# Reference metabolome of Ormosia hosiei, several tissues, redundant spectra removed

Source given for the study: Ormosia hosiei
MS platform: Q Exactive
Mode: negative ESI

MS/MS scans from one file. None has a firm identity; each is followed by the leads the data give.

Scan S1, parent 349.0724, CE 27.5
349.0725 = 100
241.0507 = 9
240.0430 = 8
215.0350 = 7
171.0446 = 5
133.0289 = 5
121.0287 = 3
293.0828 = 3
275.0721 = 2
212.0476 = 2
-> Tentative composition C20H13O6-. Estimated probability 0.86.
Peak assignments: 121.0287 C7H5O2-; 133.0289 C8H5O2-; 171.0446 C11H7O2-; 212.0476 C13H8O3-•; 215.0350 C12H7O4-; 240.0430 C14H8O4-•; 241.0507 C14H9O4-; 275.0721 C18H11O3- (C2H2O3 lost); 293.0828 C18H13O4- (C2O2 lost); 349.0725 C20H13O6- precursor

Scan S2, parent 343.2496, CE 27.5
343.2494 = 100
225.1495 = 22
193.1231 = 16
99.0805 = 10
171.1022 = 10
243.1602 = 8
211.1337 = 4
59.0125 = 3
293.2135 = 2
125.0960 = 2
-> Formula candidates: C19H35O5- (score 0.78, explains 45%). The first would be C19H36O5 as [M-H]-. Under C19H35O5-: fragments: 293.2135 C18H29O3-, 243.1602 C13H23O4-, 225.1495 C13H21O3-, 211.1337 C12H19O3-, 171.1022 C9H15O3-. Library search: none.

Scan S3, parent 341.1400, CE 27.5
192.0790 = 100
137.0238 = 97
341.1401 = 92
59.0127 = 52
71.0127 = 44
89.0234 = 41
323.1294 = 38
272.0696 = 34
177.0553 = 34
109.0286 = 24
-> Tentative composition C20H21O5-. Estimated probability 0.65.
Peak assignments: 109.0286 C6H5O2-; 137.0238 C7H5O3-; 177.0553 C10H9O3-; 192.0790 C11H12O3-•; 272.0696 C15H12O5-•; 323.1294 C20H19O4- (H2O lost); 341.1401 C20H21O5- precursor

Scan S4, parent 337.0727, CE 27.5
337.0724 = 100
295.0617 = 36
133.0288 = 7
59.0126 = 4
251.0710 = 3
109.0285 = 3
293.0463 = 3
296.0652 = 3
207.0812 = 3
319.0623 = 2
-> Tentative composition C19H13O6-. Estimated probability 0.83.
Peak assignments: 133.0288 C8H5O2-; 207.0812 C15H11O-; 251.0710 C16H11O3- (C3H2O3 lost); 293.0463 C17H9O5- (C2H4O lost); 295.0617 C17H11O5- (C2H2O lost); 319.0623 C19H11O5- (H2O lost); 337.0724 C19H13O6- precursor

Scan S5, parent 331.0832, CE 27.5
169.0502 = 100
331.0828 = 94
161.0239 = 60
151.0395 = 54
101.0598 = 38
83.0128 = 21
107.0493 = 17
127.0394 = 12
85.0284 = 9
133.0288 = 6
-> Tentative composition C17H15O7-. Estimated probability 0.78.
Peak assignments: 107.0493 C7H7O-; 127.0394 C6H7O3-; 133.0288 C8H5O2-; 151.0395 C8H7O3-; 161.0239 C9H5O3-; 169.0502 C8H9O4-; 331.0828 C17H15O7- precursor

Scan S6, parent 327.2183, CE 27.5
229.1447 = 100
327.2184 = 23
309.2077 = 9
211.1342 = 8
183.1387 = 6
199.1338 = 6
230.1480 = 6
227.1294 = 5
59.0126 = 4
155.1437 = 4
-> C18H31O5-; most likely C18H32O5 as [M-H]-. No structure assigned. Likely class: Fatty Acyls. Estimated probability 0.99.
Peak assignments: 183.1387 C11H19O2-; 199.1338 C11H19O3-; 211.1342 C12H19O3-; 227.1294 C12H19O4-; 229.1447 C12H21O4- (C6H10O lost); 309.2077 C18H29O4- (H2O lost); 327.2184 C18H31O5- precursor

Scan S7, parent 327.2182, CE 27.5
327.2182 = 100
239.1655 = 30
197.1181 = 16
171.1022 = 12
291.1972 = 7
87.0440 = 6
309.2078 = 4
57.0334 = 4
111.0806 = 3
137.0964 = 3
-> A weak lead: FA 18:2;O3, C18H32O5, [M-H]-. Estimated probability 0.60.
Peak assignments: 137.0964 C9H13O-; 171.1022 C9H15O3-; 197.1181 C11H17O3-; 239.1655 C14H23O3- (C4H8O2 lost); 291.1972 C18H27O3- (2 H2O lost); 309.2078 C18H29O4- (H2O lost); 327.2182 C18H31O5- precursor

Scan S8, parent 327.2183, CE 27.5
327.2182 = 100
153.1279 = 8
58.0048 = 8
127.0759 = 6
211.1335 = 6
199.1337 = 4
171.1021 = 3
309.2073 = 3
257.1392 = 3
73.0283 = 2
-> Tentative composition C18H31O5-. Likely class: Fatty Acyls. Estimated probability 0.62.
Peak assignments: 127.0759 C7H11O2-; 153.1279 C10H17O-; 171.1021 C9H15O3-; 199.1337 C11H19O3-; 211.1335 C12H19O3-; 257.1392 C13H21O5- (C5H10 lost); 309.2073 C18H29O4- (H2O lost); 327.2182 C18H31O5- precursor

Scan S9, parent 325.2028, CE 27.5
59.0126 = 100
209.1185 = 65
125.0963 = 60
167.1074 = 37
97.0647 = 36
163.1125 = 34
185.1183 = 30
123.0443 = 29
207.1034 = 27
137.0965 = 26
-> No formula scored well. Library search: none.

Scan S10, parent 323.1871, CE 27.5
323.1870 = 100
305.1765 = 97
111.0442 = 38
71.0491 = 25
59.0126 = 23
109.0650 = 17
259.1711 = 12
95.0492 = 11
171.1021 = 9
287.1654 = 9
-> Losses from the precursor: H2O to 305.1765, CH2O2 + H2O to 259.1711. Formula candidates: C19H23N4O- (score 0.38, explains 76%). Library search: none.

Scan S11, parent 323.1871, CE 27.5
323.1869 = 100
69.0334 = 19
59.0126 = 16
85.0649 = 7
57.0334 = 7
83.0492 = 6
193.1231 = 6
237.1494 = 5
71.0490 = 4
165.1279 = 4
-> Formula candidates: C19H23N4O- (score 0.21, explains 70%). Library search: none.

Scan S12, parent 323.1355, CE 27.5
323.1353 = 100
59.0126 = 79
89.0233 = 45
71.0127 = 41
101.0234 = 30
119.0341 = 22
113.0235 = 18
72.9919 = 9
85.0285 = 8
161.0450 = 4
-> Tentative composition C13H23O9-. The call may need more than this one scan.

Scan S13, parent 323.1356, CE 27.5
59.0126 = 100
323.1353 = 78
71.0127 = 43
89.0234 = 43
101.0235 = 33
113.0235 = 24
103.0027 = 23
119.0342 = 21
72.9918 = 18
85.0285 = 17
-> Formula candidates: C14H19N4O5- (score 0.52, explains 85%). The first would be C14H20N4O5 as [M-H]-. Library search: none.

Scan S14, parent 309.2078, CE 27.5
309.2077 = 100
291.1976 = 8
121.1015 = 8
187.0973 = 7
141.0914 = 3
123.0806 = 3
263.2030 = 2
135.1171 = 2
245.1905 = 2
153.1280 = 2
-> Losses from the precursor: H2O to 291.1976, CH2O2 to 263.2030. No formula scored well. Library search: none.

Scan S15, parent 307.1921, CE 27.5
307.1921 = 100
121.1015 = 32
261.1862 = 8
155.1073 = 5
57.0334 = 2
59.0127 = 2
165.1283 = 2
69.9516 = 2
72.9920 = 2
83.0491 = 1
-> Losses from the precursor: CH2O2 to 261.1862. By mass alone: 165.1283 C11H17O-. No formula scored well. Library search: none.
